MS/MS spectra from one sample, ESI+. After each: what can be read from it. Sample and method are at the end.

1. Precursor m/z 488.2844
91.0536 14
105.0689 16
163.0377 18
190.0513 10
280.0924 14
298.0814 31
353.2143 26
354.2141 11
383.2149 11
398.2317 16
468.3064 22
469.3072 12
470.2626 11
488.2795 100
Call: Low-mass fragments fit 91.0536 C7H7+. Possible markers: 91.0536 (benzyl or tropylium). It comes off at 542 s.

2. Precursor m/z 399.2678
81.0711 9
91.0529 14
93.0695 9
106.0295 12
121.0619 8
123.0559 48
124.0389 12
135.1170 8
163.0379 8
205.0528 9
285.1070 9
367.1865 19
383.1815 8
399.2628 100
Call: Low-mass fragments fit 135.1170 C10H15+, 93.0695 C7H9+. It comes off at 495 s.

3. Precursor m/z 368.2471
55.0541 13 C4H7+
97.1010 58 C7H13+
107.0858 11 C8H11+
109.1008 22 C8H13+
163.0387 62 C9H7O3+
179.0343 13 C9H7O4+
203.0717 12
207.1743 36 C14H23O+
283.1318 16
295.1345 27
308.2197 32 C18H30NO3+ (loss of C2H4O2)
351.1947 100
352.1984 27
353.2101 15
Call: Ion formula probably C20H34NO5+. A better scan would help confirm this. It comes off at 493 s.
Ranked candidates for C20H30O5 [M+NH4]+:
- 14-deoxy-11-hydroxyandrographolide, C=C1CCC2C(C)(CO)C(O)CCC2(C)C1C(O)CC1=CCOC1=O 0.07
- C=C1CCC2C(C)(CO)C(O)CCC2(C)C1CC(O)C1=CCOC1=O 0.07
- C=C1CCC2C(C)(CO)C(O)CCC2(C)C1CCC1=C(O)COC1=O 0.04
- not listed 0.82

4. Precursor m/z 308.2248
55.0539 9 C4H7+
81.0694 11 C6H9+
85.0277 30 C4H5O2+
91.0542 9 C7H7+
97.1020 19 C7H13+
109.1009 21 C8H13+
112.0764 17 C6H10NO+
126.0916 10 C7H12NO+
150.0918 8 C9H12NO+
207.1738 10 C14H23O+
224.2003 100 C14H26NO+ (loss of C4H4O2)
225.2028 17
266.2121 11 C16H28NO2+ (loss of C2H2O)
308.2218 80 precursor
Call: Ion formula probably C18H30NO3+. It comes off at 521 s.

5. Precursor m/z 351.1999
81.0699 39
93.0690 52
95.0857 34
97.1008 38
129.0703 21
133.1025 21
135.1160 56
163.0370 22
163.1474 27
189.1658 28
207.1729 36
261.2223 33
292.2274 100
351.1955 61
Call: Low-mass fragments fit 163.1474 C12H19+, 135.1160 C10H15+, 129.0703 C10H9+, 97.1008 C7H13+, 95.0857 C7H11+, 93.0690 C7H9+, 81.0699 C6H9+. It comes off at 494 s.

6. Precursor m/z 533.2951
207.1748 2
279.1000 3 C18H15O3+
280.1015 2
293.0822 2 C18H13O4+
307.0969 27 C19H15O4+
308.0999 6
309.1121 4 C19H17O4+
311.0914 5 C18H15O5+
325.1068 49 C19H17O5+
326.1110 15
327.1177 2
515.2772 3 C33H39O5+ (loss of H2O)
516.2724 3
533.2889 100 precursor
Call: Ion formula probably C33H41O6+. It comes off at 490 s.

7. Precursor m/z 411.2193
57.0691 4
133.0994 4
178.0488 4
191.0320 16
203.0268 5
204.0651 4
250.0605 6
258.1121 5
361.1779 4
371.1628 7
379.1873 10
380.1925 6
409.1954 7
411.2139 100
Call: Ion formula probably C23H32NaO5+. A better scan would help confirm this. It comes off at 507 s.

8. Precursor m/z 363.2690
55.0536 21 C4H7+
81.0709 22
97.1017 100 C7H13+
109.0631 19
109.1024 25
111.0811 12 C7H11O+
135.1184 14
151.1111 15 C10H15O+
189.1625 17 C14H21+
207.1714 35
249.1578 13 C14H21N2O2+
281.1784 14 C19H23NO+•
302.1423 23
331.2017 12
Call: Ion formula probably C21H35N2O3+. A better scan would help confirm this. It comes off at 537 s.
Ranked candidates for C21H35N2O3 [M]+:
- Lapyrium, CCCCCCCCCCCC(=O)OCCNC(=O)C[n+]1ccccc1 0.34
- not listed 0.66

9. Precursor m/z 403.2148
91.0539 19 C7H7+
105.0685 22
107.0862 19 C8H11+
119.0861 23 C9H11+
163.0391 100 C9H7O3+
174.0666 95 C11H10O2+•
175.0356 22
177.0537 27 C10H9O3+
189.0549 29 C11H9O3+
202.0596 22
203.0702 29 C12H11O3+
229.0859 22 C14H13O3+
283.1295 26
351.1957 39
Call: C23H31O6+; most likely C23H30O6 as [M+H]+. No structure assigned. It comes off at 508 s.

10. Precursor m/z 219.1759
91.0537 79 C7H7+
95.0843 37 C7H11+
105.0444 23
105.0697 65 C8H9+
107.0845 68 C8H11+
109.1008 38 C8H13+
119.0852 60 C9H11+
121.0995 33
130.0738 35
133.1003 24 C10H13+ (loss of C5H10O)
161.1321 23 C12H17+ (loss of C3H6O)
175.1501 34
201.1658 100
219.1772 37
Call: Ion formula C15H23O+; adduct and structure open. It comes off at 544 s.

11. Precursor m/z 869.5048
581.3444 16
582.3478 7
787.4684 4 C50H63N2O6+ (loss of CH6O4)
805.4760 7 C50H65N2O7+ (loss of CH2O2 + H2O)
806.4738 5
823.4911 18 C50H67N2O8+ (loss of CH2O2)
824.4942 9 C50H68N2O8+•
825.5008 3 C50H69N2O8+ (loss of CO2)
833.4800 3
834.4714 3
851.4833 6 C51H67N2O9+ (loss of H2O)
852.4814 9
867.5056 3
869.4928 100 precursor
Call: Ion formula probably C51H69N2O10+. It comes off at 491 s.
Ranked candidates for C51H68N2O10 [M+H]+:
- CC(C)=CCCC(C)=CCCC1(C)Oc2c(c(O)cc3c2CN(CCCC(C(=O)O)N2Cc4c(cc(O)c5c4OC(C)(CCC=C(C)CCC=C(C)C)C(O)C5)C2=O)C3=O)CC1O 0.20
- CC1(C)OC2C3(CCCC3)C(=O)OCC23C1C(=O)C(O)C1(C2CCCCC2)C3CCC2(C)C(c3ccoc3CC3C(O)CCC4CC5C(C=CN6CNCC56)CC43)OC(=O)C3OC321 0.03
- not listed 0.77

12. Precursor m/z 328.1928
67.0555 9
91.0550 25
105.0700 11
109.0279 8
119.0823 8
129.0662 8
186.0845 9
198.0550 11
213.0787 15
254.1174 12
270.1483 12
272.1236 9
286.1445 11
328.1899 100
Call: Low-mass fragments fit 105.0700 C8H9+, 91.0550 C7H7+. Possible markers: 91.0550 (benzyl or tropylium). It comes off at 491 s.

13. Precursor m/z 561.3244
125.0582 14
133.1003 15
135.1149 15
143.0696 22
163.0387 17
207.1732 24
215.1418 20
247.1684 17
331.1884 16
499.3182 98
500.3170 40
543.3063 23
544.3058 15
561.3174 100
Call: Losses from the precursor: H2O to 543.3063. Low-mass fragments fit 133.1003 C10H13+. It comes off at 518 s.

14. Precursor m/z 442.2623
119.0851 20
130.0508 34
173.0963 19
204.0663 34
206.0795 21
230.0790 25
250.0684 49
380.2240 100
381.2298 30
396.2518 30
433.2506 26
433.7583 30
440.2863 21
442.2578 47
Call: Ion formula probably C26H36NO5+. A better scan would help confirm this. It comes off at 522 s.

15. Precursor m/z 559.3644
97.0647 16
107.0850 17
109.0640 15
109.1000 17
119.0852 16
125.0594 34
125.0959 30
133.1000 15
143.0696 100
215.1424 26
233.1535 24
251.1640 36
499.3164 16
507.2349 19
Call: Low-mass fragments fit 119.0852 C9H11+, 107.0850 C8H11+. Formula candidates: C28H51N2O9+ (83% of fragment height); C31H52NaO7+ (83% of fragment height). It comes off at 490 s.

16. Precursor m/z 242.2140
84.0448 19 C4H6NO+
95.0588 10
100.0761 9 C5H10NO+
105.0429 16
109.1033 9
129.0719 9
133.9505 11
151.0851 9
165.0300 9
173.0935 11
183.0818 13
223.9111 10
224.2011 100 C14H26NO+ (loss of H2O)
225.2028 17
Call: C14H28NO2+; most likely C14H27NO2 as [M+H]+. No structure assigned. It comes off at 489 s.

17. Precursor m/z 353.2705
79.0547 37 C6H7+
81.0704 75 C6H9+
93.0706 77 C7H9+
95.0856 40 C7H11+
97.1003 34 C7H13+
105.0698 62 C8H9+
109.1006 41 C8H13+
123.1181 45
147.1162 41 C11H15+
159.1176 35 C12H15+
163.0394 41
243.2103 44 C18H27+
261.2214 100 C18H29O+ (loss of C3H8O3)
292.2288 35
Call: C21H37O4+; most likely C21H36O4 as [M+H]+. No structure assigned. It comes off at 492 s.

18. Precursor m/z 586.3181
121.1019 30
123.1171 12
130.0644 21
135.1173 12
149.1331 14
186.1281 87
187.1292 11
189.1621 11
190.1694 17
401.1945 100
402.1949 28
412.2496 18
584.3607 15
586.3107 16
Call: Low-mass fragments fit 149.1331 C11H17+, 135.1173 C10H15+, 130.0644 C9H8N+, 123.1171 C9H15+, 121.1019 C9H13+. Possible markers: 130.0644 (indole methylene). It comes off at 513 s.

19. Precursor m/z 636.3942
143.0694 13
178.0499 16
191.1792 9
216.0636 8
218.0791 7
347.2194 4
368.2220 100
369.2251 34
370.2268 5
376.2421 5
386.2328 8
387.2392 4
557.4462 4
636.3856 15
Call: Formula candidates: C38H54NO7+ (90% of fragment height). It comes off at 501 s.

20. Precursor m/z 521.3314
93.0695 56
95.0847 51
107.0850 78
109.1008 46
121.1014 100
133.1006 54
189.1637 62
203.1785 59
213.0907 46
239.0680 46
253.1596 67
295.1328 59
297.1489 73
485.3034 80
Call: Losses from the precursor: 2 H2O to 485.3034. Formula candidates: C33H45O5+ (91% of fragment height). Assuming C33H45O5+: assigned ions: 485.3034 C33H41O3+, 297.1489 C19H21O3+, 295.1328 C19H19O3+, 253.1596 C18H21O+, 213.0907 C14H13O2+, 203.1785 C15H23+, 189.1637 C14H21+, 133.1006 C10H13+, 121.1014 C9H13+, 109.1008 C8H13+, 107.0850 C8H11+, 95.0847 C7H11+, 93.0695 C7H9+. It comes off at 516 s.

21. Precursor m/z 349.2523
55.0542 7 C4H7+
97.1012 26 C7H13+
109.0646 4 C7H9O+
109.1003 10 C8H13+
123.1179 3
126.0549 9 C6H8NO2+
137.0962 4 C9H13O+
143.0803 5 C6H11N2O2+
144.0664 4
207.1740 9 C14H23O+
292.2232 9
331.2372 3 C20H31N2O2+ (loss of H2O)
332.2417 3
349.2477 100 precursor
Call: C20H33N2O3+; most likely C20H32N2O3 as [M+H]+. No structure assigned. It comes off at 515 s.

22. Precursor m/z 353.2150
55.0546 25 C4H7+
81.0685 22
97.1013 65 C7H13+
109.1007 30 C8H13+
111.0806 10 C7H11O+
121.1025 13
137.0947 13 C9H13O+
163.0395 61 C9H7O3+
207.1739 51 C14H23O+
208.1765 19
292.2259 77
294.2405 19
335.2018 11 C23H27O2+ (loss of H2O)
353.2105 100 precursor
Call: Ion formula probably C23H29O3+. It comes off at 515 s.
Ranked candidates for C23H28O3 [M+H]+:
- C=C1CCC2C(C)CCCC2(C)C1COc1ccc2ccc(=O)oc2c1 0.15
- not listed 0.85

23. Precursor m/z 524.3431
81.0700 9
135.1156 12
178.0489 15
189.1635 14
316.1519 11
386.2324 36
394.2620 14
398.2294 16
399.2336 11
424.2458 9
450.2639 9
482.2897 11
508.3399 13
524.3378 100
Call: Losses from the precursor: C3H6 to 482.2897. Low-mass fragments fit 81.0700 C6H9+. Formula candidates: C32H46NO5+ (87% of fragment height). It comes off at 510 s.

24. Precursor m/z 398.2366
93.0685 3
96.0443 3 C5H6NO+
105.0676 3
122.0213 3
122.0594 4 C7H8NO+
123.0673 5 C7H9NO+•
133.1022 4
150.0552 17 C8H8NO2+
151.0629 11 C8H9NO2+•
164.0350 3 C8H6NO3+
176.0364 3
178.0495 19 C9H8NO3+
179.0572 19 C9H9NO3+•
398.2313 100 precursor
Call: C24H32NO4+; most likely C24H31NO4 as [M+H]+. No structure assigned. It comes off at 541 s.

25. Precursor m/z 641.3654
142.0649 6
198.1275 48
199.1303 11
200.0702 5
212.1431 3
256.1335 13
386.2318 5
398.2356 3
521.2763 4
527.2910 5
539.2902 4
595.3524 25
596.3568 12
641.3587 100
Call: Losses from the precursor: CH2O2 to 595.3524. Low-mass fragments fit 142.0649 C10H8N+. It comes off at 521 s.

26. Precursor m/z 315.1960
91.0544 24 C7H7+
93.0702 24 C7H9+
105.0689 21 C8H9+
117.0690 18 C9H9+
119.0871 16
129.0741 14
131.0839 48
146.1031 15
149.0604 15 C9H9O2+
201.1254 14 C12H18NaO+
229.1957 60 C17H25+ (loss of CH3NaO3)
257.1910 41 C18H25O+ (loss of H3NaO2)
258.1883 14
275.2014 100 C18H27O2+ (loss of HNaO)
Call: Ion formula probably C18H28NaO3+. It comes off at 528 s.

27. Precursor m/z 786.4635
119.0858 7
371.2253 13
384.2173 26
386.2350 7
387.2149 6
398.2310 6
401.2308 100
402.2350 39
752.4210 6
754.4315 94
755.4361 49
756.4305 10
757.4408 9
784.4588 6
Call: Losses from the precursor: CH4O to 754.4315. Low-mass fragments fit 119.0858 C9H11+. It comes off at 510 s.

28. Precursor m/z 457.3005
129.0696 19 C10H9+
151.0381 100 C8H7O3+
175.0733 24
187.0705 21
191.1028 25
203.0706 39 C12H11O3+
204.0684 20
221.0808 34 C12H13O4+
241.1224 26 C16H17O2+
393.2791 35 C27H37O2+ (loss of CH2O2 + H2O)
397.2679 34
439.2813 86 C28H39O4+ (loss of H2O)
441.2619 41 C27H37O5+ (loss of CH4)
455.2592 23
Call: Ion formula probably C28H41O5+. It comes off at 498 s.

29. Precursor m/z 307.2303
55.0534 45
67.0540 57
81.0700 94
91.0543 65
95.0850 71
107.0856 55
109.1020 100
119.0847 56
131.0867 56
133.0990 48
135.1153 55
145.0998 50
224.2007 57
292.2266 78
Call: C19H31O3+; most likely C19H30O3 as [M+H]+. No structure assigned. It comes off at 494 s.

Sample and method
Organism: Stachybotrys
Acquired on: Xevo G2 Q-Tof
Sample: treatment: alanine
Project: Stachybotrys at
MassIVE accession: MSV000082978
